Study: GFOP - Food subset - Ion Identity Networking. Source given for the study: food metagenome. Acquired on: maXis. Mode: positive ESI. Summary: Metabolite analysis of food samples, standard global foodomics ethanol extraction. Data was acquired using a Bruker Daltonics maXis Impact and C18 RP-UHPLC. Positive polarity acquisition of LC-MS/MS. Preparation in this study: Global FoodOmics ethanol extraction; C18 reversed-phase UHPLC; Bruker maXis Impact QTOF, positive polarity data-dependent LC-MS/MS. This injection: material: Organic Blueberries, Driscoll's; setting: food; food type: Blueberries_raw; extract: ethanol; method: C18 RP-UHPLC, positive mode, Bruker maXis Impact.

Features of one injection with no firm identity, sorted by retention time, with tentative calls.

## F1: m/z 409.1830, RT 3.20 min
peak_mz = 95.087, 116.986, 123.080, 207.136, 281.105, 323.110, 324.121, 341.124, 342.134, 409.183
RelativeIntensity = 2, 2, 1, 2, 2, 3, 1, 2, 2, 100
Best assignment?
The ion is C19H30NaO8+. This scan alone may not settle the call.

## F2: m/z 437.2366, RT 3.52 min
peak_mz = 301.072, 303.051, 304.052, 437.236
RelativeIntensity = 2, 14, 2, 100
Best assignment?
Best ion formula, uncertain: C18H38NaO10+. Another ion of the same compound would help confirm this.

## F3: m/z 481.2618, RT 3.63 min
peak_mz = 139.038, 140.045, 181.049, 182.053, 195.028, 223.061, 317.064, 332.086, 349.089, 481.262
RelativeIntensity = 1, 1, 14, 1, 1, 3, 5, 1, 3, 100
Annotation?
[M+Na]+ of C20H42O11; best candidate, uncertain: decaethylene glycol, OCCOCCOCCOCCOCCOCCOCCOCCOCCOCCO. Another ion of the same compound would help confirm this.
Annotated peaks: 481.262 = C20H42NaO11+ (precursor) | 223.061 = C11H11O5+ | 195.028 = C9H7O5+ | 181.049 = C9H9O4+
